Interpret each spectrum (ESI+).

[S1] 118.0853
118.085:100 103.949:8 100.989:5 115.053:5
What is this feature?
Ion formula probably C5H12NO2+. Elutes at 8.0 min.

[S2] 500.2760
359.259:100 500.283:21 360.260:20 312.260:19 109.102:9[C8H13+] 184.070:8 145.100:8[C11H13+] 81.069:8[C6H9+] 498.269:8 117.068:7[C9H9+] 311.265:7 453.995:7 147.115:6[C11H15+] 129.053:6
Which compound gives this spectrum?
Ion formula probably C25H43NO7P+. Likely class: Glycerophospholipids. Elutes at 7.7 min.

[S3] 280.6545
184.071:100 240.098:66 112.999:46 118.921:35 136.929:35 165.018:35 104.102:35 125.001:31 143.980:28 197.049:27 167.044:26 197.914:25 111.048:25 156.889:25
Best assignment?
Reads as inorganic or metal-containing ion. A better scan would help confirm this. Elutes at 8.5 min.

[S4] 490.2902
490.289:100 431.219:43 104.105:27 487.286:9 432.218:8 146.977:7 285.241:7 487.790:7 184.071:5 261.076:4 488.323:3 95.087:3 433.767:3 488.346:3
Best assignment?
Composition C22H46NNaO7P+; not identified further. Elutes at 7.7 min.

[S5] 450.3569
450.357:100[C27H48NO4+ precursor] 448.342:20 85.027:6[C4H5O2+] 81.069:5[C6H9+] 137.132:4[C10H17+] 95.085:3[C7H11+] 144.101:3[C7H14NO2+] 109.100:2[C8H13+] 123.116:2[C9H15+] 135.119:1 139.110:1[C9H15O+] 83.086:1[C6H11+] 177.163:1[C13H21+] 153.127:1
Best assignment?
Ion formula probably C27H48NO4+. Elutes at 8.6 min.

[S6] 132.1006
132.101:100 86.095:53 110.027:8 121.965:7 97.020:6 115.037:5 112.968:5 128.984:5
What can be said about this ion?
Ion formula probably C6H14NO2+. A better scan would help confirm this. Elutes at 7.4 min.

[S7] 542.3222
184.073:100[C5H15NO4P+] 542.324:54[C28H49NO7P+ precursor] 498.491:15 540.312:6 509.999:5 507.483:4 481.223:4 125.000:4 540.343:4
Annotation?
Ion C28H49NO7P+, likely [M+H]+ of C28H48NO7P; structure open. Likely class: Glycerophospholipids. Elutes at 7.7 min.

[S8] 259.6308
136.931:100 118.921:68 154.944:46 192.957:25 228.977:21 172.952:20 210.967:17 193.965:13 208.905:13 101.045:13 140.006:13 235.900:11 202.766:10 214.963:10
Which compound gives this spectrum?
Reads as inorganic or metal-containing ion. A better scan would help confirm this. Elutes at 8.6 min.

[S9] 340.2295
136.041:100[C4H10NO2S+] 340.231:71[C19H34NO2S+ precursor] 81.069:55[C6H9+] 121.100:34[C9H13+] 149.131:21[C11H17+] 137.131:18[C10H17+] 137.041:14 268.977:13 95.084:13[C7H11+] 135.114:11 267.092:11 124.035:10 109.103:9 278.063:9
Identity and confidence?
Ion formula probably C19H34NO2S+. Elutes at 7.6 min.
Possible structures for C19H33NO2S [M+H]+ (probability): S-[(2E,6E)-farnesyl]-cysteine methyl ester, COC(=O)C(N)CSCC=C(C)CCC=C(C)CCC=C(C)C, p=31% | CC(C)=CCCC(C)=CCCC(C)=CCN(C)C(CS)C(=O)O, p=3% | COC(=O)C(CS)NCC=C(C)CCC=C(C)CCC=C(C)C, p=3% | other, p=63%

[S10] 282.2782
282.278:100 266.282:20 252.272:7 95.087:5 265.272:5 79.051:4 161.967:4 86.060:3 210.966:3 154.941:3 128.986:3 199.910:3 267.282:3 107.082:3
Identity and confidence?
Ion formula probably C18H36NO+. Elutes at 7.9 min.

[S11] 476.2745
476.276:100[C21H44NNaO7P+ precursor] 433.230:61[C19H39NaO7P+ loss of C2H5N] 434.242:19 184.073:7 314.279:7 415.223:6[C19H37NaO6P+ loss of C2H7NO] 195.000:6 353.270:5 313.279:4 335.249:4 136.931:4 345.961:4 474.276:3 410.032:3
Identity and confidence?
Composition C21H44NNaO7P+; not identified further. Likely class: Glycerophospholipids. A better scan would help confirm this. Elutes at 8.4 min.

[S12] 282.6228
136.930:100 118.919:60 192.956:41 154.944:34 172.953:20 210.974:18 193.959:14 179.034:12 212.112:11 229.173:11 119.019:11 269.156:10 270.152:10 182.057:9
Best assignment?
Reads as inorganic or metal-containing ion. A better scan would help confirm this. Elutes at 8.1 min.

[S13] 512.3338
512.334:100 184.072:57[C5H15NO4P+] 104.106:30[C5H14NO+] 509.340:10 494.320:8[C24H49NO7P+ loss of H2O] 125.000:8[C2H6O4P+] 86.095:7[C5H12N+] 105.107:6 185.071:5 166.064:5[C12H8N+] 447.179:5 510.330:5 449.540:4 394.702:4
Which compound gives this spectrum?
Ion C24H51NO8P+, likely [M+H]+ of C24H50NO8P; structure open. Likely class: Glycerophospholipids. Elutes at 7.8 min.

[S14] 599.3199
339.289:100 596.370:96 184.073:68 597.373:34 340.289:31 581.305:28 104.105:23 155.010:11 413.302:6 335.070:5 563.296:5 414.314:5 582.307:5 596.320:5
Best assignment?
Losses from the precursor: H2O to 581.305. Low-mass fragments fit 104.105 C5H14NO+. Often a marker: 104.105 (choline); isomers are possible. Formula: undetermined. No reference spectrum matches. Elutes at 8.7 min.

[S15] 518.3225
184.073:100[C5H15NO4P+] 518.323:41[C26H49NO7P+ precursor] 335.257:6[C21H35O3+] 498.499:6 124.999:4[C2H6O4P+] 86.096:4 264.267:4 185.071:3 252.266:3
Which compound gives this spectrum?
Likely the lipid LPC 18:3 (C26H48NO7P, [M+H]+). Elutes at 7.7 min.

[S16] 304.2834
304.284:100[C17H38NO3+ precursor] 256.263:17[C16H34NO+ loss of CH4O2] 257.267:3 287.202:2 118.086:2[C5H12NO2+] 174.973:1 139.954:1 124.963:1 223.131:1 196.973:1 222.041:1 224.234:1 97.991:1 109.098:1
What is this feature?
Ion formula probably C17H38NO3+. Elutes at 7.3 min.

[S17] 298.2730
280.262:100[C18H34NO+ loss of H2O] 298.274:23[C18H36NO2+ precursor] 281.265:20 250.252:12[C17H32N+ loss of CH4O2] 262.253:5[C18H32N+ loss of 2 H2O] 107.085:4 282.269:4
Annotation?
Composition C18H36NO2+; not identified further. A better scan would help confirm this. Elutes at 7.4 min.

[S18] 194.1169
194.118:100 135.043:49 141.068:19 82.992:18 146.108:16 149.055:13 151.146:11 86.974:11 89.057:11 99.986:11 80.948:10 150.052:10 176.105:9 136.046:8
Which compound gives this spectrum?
Losses from the precursor: H2O to 176.105, C3H9N to 135.043. Formula: undetermined. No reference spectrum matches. Elutes at 7.2 min.

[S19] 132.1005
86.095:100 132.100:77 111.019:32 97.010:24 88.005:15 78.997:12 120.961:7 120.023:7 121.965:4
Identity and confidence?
Ion formula probably C6H14NO2+. A better scan would help confirm this. Elutes at 8.0 min.

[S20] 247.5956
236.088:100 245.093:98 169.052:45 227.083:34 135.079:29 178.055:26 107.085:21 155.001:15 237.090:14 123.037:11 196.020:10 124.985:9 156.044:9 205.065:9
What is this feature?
Formula: undetermined. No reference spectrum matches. Elutes at 7.5 min.

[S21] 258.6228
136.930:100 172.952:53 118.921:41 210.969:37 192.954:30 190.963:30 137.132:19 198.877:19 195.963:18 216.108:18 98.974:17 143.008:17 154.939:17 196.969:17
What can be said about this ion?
Reads as inorganic or metal-containing ion. A better scan would help confirm this. Elutes at 8.0 min.

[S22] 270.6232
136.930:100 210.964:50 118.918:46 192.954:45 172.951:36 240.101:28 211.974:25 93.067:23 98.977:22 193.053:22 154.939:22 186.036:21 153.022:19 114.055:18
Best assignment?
Reads as inorganic or metal-containing ion. A better scan would help confirm this. Elutes at 8.1 min.

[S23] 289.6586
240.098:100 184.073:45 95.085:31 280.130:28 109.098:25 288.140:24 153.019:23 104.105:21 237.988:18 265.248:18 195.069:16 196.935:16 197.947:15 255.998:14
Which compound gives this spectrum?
Formula: undetermined. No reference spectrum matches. Elutes at 8.6 min.

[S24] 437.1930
437.193:100[C24H30NaO6+ precursor] 85.027:4[C4H5O2+] 303.123:1[C17H19O5+] 367.653:1 301.115:1 119.084:1[C9H11+] 121.100:1[C9H13+] 147.111:1 144.099:1 145.043:1 228.106:1 217.062:1[C14H10NaO+]
Identity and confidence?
Ion formula probably C24H30NaO6+. Another ion of the same compound would help confirm this. Elutes at 7.5 min.

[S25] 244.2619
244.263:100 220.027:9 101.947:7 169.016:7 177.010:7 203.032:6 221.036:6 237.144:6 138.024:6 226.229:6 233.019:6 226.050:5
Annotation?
Ion formula probably C15H34NO+. A better scan would help confirm this. Elutes at 7.2 min.

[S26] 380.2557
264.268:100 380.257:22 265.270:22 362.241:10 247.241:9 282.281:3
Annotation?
Composition C18H39NO5P+; not identified further. Elutes at 7.6 min.

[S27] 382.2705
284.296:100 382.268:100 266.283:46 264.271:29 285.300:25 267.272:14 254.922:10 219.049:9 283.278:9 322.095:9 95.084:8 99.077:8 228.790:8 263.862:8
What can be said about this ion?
Composition C18H41NO5P+; not identified further. Elutes at 7.8 min.

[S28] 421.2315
421.232:100[C18H39NaO7P+ precursor] 321.144:25[C12H27NaO6P+] 85.027:19[C2H6NaO2+] 146.980:14[C2H5NaO4P+] 221.053:9[C6H15NaO5P+] 203.044:7 365.267:6 184.071:6 419.191:5 419.238:4 322.143:3 83.084:3[C6H11+] 263.235:3[C16H32NaO+] 147.043:2[C9H7O2+]
What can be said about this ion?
Tentatively Tri(butoxyethyl)phosphate, CCCCOCCOP(=O)(OCCOCCCC)OCCOCCCC (C18H39O7P, [M+Na]+). Likely class: Organic phosphoric acids and derivatives. Elutes at 8.8 min.
Possible structures for C18H39O7P [M+Na]+ (probability): Tri(butoxyethyl)phosphate, CCCCOCCOP(=O)(OCCOCCCC)OCCOCCCC, p=70% | other, p=30%

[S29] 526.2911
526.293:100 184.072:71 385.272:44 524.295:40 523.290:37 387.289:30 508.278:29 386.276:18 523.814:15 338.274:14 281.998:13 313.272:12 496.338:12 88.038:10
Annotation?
Losses from the precursor: H2O to 508.278, C2H8NO4P to 385.272. Low-mass fragments fit 88.038 C3H6NO2+. Formula: undetermined. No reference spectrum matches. Elutes at 8.3 min.

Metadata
Sample origin: Mus musculus
MS platform: maXis
Health: autism spectrum disorder model
Data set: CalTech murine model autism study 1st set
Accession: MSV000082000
